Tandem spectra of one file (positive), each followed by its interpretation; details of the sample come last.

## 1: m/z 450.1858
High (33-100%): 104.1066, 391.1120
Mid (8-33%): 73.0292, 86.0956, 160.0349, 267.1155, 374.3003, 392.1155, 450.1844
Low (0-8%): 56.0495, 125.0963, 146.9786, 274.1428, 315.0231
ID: Likely the lipid LPC 9:1;O2 (C17H34NO9P, [M+Na]+). tR 907 s.

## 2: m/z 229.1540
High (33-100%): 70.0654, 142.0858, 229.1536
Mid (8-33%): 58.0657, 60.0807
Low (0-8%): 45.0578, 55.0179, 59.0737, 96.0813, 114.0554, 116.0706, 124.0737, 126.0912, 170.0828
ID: Tentatively Tmap, CC(C(=O)N1CCCC1C(=O)[O-])[N+](C)(C)C or a related isomer (C11H21N2O3, [M]+). Likely class: Carboxylic acids and derivatives. tR 916 s.
Structure candidates for C11H20N2O3 [M]+, most likely first: Tmap, CC(C(=O)N1CCCC1C(=O)[O-])[N+](C)(C)C, p=45%; other, p=55%

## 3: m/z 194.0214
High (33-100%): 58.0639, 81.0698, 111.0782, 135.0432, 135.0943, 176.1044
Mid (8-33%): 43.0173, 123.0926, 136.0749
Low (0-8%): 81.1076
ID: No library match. Formula: undetermined. Fragments with one fitting formula: 58.0639 C3H8N+, 43.0173 C2H3O+. tR 918 s.

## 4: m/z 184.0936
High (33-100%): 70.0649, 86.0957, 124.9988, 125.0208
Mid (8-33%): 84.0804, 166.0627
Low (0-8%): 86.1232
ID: Tentative composition C7H15NNaO3+. This spectrum alone may not be enough to confirm it. tR 922 s.
Structure candidates for C7H16NO3 [M+Na]+, most likely first: Carnitine, C[N+](C)(C)CC(O)CC(=O)O, p=21%; other, p=79%

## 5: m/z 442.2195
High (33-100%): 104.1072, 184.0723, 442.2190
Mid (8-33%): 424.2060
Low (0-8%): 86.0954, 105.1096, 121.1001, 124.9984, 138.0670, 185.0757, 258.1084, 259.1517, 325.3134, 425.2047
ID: Ion C18H37NO9P+, likely [M+H]+ of C18H36NO9P; structure open. tR 923 s.

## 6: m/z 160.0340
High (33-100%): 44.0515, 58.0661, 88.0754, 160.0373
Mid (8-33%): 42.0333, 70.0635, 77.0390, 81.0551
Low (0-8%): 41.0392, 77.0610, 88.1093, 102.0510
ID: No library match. Formula: undetermined. tR 924 s.

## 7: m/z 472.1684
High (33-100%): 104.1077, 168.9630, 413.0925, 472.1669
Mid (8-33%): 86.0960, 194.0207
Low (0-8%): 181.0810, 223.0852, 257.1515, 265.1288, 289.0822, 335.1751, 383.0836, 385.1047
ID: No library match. Formula: undetermined. Neutral losses: C3H9N to 413.0925. Fragments with one fitting formula: 104.1077 C5H14NO+, 86.0960 C5H12N+. Commonly read as 104.1077 (choline), though other structures fit. tR 938 s.

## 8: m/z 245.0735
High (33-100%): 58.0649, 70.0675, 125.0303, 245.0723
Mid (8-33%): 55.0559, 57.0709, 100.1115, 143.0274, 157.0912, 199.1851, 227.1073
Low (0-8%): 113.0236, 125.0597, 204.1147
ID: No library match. Formula: undetermined. Fragments with one fitting formula: 58.0649 C3H8N+. tR 948 s.

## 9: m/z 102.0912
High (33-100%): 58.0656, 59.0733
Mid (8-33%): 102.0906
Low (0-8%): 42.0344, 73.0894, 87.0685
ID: Likely Glycine betaine aldehyde, C[N+](C)(C)CC=O or a close isomer (C5H12NO, [M]+). tR 951 s.
Structure candidates for C5H12NO [M]+, most likely first: Glycine betaine aldehyde, C[N+](C)(C)CC=O, p=47%; other, p=53%

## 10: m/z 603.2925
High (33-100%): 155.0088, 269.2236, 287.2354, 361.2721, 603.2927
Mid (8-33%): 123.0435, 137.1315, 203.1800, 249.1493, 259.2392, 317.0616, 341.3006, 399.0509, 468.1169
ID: Tentatively the lipid LPI 20:4 (C29H49O12P, [M+H-H2O]+). tR 955 s.

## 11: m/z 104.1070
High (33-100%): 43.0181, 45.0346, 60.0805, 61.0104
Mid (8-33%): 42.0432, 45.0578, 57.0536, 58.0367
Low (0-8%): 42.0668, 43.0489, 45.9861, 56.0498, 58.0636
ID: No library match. Formula: undetermined. Neutral losses: C3H9N to 45.0346. Fragments with one fitting formula: 60.0805 C3H10N+, 58.0636 C3H8N+, 45.0346 C2H5O+. tR 957 s.

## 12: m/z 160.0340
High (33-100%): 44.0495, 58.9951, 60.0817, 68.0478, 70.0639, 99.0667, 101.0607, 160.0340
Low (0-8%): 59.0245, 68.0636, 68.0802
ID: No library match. Formula: undetermined. tR 958 s.

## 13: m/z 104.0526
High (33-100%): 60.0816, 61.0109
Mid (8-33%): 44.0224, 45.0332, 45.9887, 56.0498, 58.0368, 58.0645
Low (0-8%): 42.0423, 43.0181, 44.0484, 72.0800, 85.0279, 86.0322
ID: Tentative composition C4H10NS+. May be an in-source fragment. tR 967 s.

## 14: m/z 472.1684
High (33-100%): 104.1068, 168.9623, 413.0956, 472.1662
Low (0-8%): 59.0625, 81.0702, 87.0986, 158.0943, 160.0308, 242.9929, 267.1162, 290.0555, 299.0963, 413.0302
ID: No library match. Formula: undetermined. Neutral losses: C3H9N to 413.0956. Fragments with one fitting formula: 104.1068 C5H14NO+. Commonly read as 104.1068 (choline), though other structures fit. tR 971 s.

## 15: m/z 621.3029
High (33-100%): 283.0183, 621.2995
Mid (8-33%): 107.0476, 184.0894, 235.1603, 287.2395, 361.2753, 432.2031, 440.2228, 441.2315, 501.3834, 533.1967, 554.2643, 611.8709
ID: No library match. Formula: undetermined. tR 971 s.

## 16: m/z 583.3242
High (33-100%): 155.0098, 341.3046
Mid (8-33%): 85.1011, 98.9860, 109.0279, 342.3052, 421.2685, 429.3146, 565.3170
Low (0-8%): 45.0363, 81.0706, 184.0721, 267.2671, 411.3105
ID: Likely the lipid LPI 18:0 (C27H53O12P, [M+H-H2O]+). tR 972 s.

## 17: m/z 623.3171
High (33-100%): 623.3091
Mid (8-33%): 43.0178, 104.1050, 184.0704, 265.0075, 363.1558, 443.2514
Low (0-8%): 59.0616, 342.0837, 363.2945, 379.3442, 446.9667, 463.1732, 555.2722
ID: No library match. Formula: undetermined. Neutral losses: C6H12O6 to 443.2514. Fragments with one fitting formula: 59.0616 C2H7N2+, 43.0178 C2H3O+. tR 974 s.

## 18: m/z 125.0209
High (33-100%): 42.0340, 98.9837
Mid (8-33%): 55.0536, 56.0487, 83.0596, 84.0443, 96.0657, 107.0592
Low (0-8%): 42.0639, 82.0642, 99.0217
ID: The ion is C4H6NaO3+. Another ion of the same compound would help confirm this. Much of the strong signal is not assigned to this ion. tR 976 s.

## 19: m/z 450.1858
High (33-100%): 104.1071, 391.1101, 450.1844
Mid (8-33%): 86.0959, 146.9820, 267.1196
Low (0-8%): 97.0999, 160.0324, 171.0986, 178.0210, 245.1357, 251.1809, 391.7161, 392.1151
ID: Likely the lipid LPC 9:1;O2 (C17H34NO9P, [M+Na]+). tR 978 s.

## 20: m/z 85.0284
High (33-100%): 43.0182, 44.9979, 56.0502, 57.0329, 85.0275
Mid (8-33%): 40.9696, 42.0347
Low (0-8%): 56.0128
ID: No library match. Formula: undetermined. Neutral losses: CO to 57.0329, C2H2O to 43.0182. Fragments with one fitting formula: 57.0329 C3H5O+, 56.0128 C2H2NO+, 43.0182 C2H3O+. tR 990 s.

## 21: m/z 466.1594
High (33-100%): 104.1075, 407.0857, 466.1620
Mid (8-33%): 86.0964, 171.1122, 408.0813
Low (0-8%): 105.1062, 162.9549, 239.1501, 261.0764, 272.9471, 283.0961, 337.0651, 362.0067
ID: Tentatively the lipid LPC 9:1;O2 (C17H34NO9P, [M+K]+). Another ion of the same compound would help confirm this. tR 994 s.

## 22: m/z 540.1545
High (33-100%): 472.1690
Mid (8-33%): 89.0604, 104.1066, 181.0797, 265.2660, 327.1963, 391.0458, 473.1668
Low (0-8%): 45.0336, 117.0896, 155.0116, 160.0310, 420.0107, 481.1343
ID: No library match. Formula: undetermined. Fragments with one fitting formula: 104.1066 C5H14NO+, 89.0604 C4H9O2+. Commonly read as 104.1066 (choline), though other structures fit. tR 996 s.

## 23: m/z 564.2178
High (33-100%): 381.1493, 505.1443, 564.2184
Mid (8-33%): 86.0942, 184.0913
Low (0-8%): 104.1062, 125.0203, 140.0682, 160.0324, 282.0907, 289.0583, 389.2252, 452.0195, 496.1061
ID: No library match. Formula: undetermined. Neutral losses: C3H9N to 505.1443. Fragments with one fitting formula: 104.1062 C5H14NO+. tR 1006 s.

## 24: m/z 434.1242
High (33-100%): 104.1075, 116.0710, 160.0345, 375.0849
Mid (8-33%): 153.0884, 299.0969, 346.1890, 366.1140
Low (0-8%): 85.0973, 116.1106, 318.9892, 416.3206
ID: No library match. Ranked ion formulas (unconfirmed): C19H26ClKN3O4+ 0.61; C19H25NNaO7S+ 0.19. If right, neutral C19H26ClN3O4, [M+K]+. Fragments with one fitting formula: 116.0710 C5H10NO2+, 104.1075 C5H14NO+. Commonly read as 104.1075 (choline), though other structures fit. tR 1007 s.

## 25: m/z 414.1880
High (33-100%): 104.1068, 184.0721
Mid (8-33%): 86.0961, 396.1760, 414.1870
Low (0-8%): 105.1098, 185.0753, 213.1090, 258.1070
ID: Tentatively the lipid LPC 8:1;O2 (C16H32NO9P, [M+H]+). tR 1011 s.

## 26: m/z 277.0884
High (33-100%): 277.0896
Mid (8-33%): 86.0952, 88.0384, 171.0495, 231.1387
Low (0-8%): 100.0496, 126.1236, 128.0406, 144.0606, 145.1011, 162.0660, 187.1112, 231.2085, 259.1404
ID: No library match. Formula: undetermined. Fragments with one fitting formula: 145.1011 C11H13+, 88.0384 C3H6NO2+, 86.0952 C5H12N+. Commonly read as 86.0952 (leucine or isoleucine immonium), though other structures fit. tR 1019 s.

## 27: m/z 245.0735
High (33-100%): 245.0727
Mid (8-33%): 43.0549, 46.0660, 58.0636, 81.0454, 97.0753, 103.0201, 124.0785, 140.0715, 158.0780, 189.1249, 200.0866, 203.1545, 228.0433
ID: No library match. Formula: undetermined. Fragments with one fitting formula: 140.0715 C7H10NO2+, 81.0454 C4H5N2+, 58.0636 C3H8N+, 46.0660 C2H8N+, 43.0549 C3H7+. tR 1025 s.

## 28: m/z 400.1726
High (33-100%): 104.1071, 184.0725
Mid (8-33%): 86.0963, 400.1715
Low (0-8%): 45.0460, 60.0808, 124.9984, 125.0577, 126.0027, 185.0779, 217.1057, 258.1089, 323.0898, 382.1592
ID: Tentatively the lipid LPC 7:1;O2 (C15H30NO9P, [M+H]+). tR 1026 s.

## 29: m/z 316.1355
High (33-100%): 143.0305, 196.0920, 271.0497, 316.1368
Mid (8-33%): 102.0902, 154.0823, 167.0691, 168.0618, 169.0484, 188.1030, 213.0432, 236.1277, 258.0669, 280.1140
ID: The ion is C12H23NNaO7+. This scan alone may not settle the call. tR 1046 s.

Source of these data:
Source: Homo sapiens
MS platform: 6545 Q-TOF LC/MS
Title: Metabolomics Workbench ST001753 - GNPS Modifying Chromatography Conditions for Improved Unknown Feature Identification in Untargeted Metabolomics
Tags: GNPS
